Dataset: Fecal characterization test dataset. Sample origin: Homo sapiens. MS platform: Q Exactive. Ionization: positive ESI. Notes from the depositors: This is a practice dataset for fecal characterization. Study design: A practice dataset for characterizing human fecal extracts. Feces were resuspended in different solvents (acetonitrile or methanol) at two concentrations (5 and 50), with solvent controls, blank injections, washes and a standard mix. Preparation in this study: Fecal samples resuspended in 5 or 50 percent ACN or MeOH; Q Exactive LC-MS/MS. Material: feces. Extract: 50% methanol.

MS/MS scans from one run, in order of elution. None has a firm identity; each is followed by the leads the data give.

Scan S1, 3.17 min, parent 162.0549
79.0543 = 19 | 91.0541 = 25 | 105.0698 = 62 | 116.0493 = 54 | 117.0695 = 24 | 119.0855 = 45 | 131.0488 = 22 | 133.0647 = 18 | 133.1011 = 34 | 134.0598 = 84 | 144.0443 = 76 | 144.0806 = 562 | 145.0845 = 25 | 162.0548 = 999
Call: Best ion formula, uncertain: C9H8NO2+.

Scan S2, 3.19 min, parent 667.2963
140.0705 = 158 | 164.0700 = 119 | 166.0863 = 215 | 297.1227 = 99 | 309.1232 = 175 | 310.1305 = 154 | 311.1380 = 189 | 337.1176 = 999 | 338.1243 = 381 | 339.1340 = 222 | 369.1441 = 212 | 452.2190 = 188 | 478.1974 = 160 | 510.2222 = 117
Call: Best ion formula, uncertain: C34H43N4O10+.
Peak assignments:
- 140.0705 C7H10NO2+
- 164.0700 C9H10NO2+
- 166.0863 C9H12NO2+
- 297.1227 C17H17N2O3+
- 309.1232 C18H17N2O3+
- 310.1305 C18H18N2O3+•
- 311.1380 C18H19N2O3+
- 337.1176 C19H17N2O4+
- 338.1243 C16H20NO7+
- 339.1340 C19H19N2O4+
- 369.1441 C20H21N2O5+
- 478.1974 C26H28N3O6+
- 510.2222 C27H32N3O7+

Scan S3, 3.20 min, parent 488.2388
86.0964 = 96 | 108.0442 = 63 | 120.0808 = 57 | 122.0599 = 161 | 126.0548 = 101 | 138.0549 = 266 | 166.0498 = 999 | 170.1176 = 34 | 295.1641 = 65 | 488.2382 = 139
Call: Small ions: 138.0549 C7H8NO2+, 126.0548 C6H8NO2+, 122.0599 C7H8NO+, 120.0808 C8H10N+, 108.0442 C6H6NO+, 86.0964 C5H12N+. Tentative formulas, best first: C25H34N3O7+ 0.31. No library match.

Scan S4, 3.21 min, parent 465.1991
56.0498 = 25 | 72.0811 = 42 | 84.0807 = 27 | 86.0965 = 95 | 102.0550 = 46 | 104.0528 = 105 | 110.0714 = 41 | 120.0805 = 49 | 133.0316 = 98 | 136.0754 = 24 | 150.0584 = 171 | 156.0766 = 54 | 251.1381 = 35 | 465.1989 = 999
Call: Composition C24H30N2NaO6+; not identified further. Another ion of the same compound would help confirm this.

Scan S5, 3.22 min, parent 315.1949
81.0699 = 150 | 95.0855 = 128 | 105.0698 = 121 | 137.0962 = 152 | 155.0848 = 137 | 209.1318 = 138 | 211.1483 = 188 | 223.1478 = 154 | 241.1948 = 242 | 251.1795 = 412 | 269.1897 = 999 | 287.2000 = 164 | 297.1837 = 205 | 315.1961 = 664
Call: Losses from the precursor: H2O to 297.1837, CH2O2 to 269.1897, CH2O2 + H2O to 251.1795, C2H2O3 to 241.1948. Small ions: 155.0848 C12H11+, 137.0962 C9H13O+, 105.0698 C8H9+, 95.0855 C7H11+, 81.0699 C6H9+. No formula scored well. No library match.

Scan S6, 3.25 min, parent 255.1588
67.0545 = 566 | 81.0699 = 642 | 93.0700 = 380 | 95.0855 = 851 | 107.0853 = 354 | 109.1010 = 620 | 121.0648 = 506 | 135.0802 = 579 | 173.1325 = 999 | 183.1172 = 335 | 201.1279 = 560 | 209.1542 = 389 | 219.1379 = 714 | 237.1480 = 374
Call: Losses from the precursor: 2 H2O to 219.1379, CH2O2 to 209.1542, 3 H2O to 201.1279, C6H10O4 to 109.1010. Small ions: 135.0802 C9H11O+, 121.0648 C8H9O+, 109.1010 C8H13+, 107.0853 C8H11+, 95.0855 C7H11+, 93.0700 C7H9+, 81.0699 C6H9+, 67.0545 C5H7+. No formula scored well. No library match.

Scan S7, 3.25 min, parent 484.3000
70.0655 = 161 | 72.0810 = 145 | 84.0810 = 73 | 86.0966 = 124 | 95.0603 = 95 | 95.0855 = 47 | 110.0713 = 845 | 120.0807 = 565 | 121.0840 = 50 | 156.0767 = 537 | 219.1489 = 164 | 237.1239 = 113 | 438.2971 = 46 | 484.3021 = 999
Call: Ion C24H42N3O7+, likely [M+H]+ of C24H41N3O7; structure open. A better scan would help confirm this.
Peak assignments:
- 70.0655 C4H8N+
- 72.0810 C4H10N+
- 84.0810 C5H10N+
- 86.0966 C5H12N+
- 95.0603 C5H7N2+
- 95.0855 C7H11+
- 110.0713 C5H8N3+
- 120.0807 C8H10N+
- 156.0767 C6H10N3O2+
- 219.1489 C13H19N2O+
- 237.1239 C12H17N2O3+
- 438.2971 C23H40N3O5+ (CH2O2 lost)
- 484.3021 C24H42N3O7+ (precursor)

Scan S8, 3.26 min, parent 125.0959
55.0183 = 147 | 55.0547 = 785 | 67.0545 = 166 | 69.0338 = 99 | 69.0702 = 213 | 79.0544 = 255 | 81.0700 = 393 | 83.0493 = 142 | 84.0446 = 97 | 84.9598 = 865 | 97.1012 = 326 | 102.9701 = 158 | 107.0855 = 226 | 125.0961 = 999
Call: Ion C8H13O+, likely [M+H]+ of C8H12O; structure open.
Peak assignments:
- 55.0183 C3H3O+ (C5H10 lost)
- 55.0547 C4H7+ (C4H6O lost)
- 67.0545 C5H7+ (C3H6O lost)
- 69.0338 C4H5O+ (C4H8 lost)
- 69.0702 C5H9+ (C3H4O lost)
- 79.0544 C6H7+ (C2H6O lost)
- 81.0700 C6H9+ (C2H4O lost)
- 83.0493 C5H7O+ (C3H6 lost)
- 97.1012 C7H13+ (CO lost)
- 107.0855 C8H11+ (H2O lost)
- 125.0961 C8H13O+ (precursor)
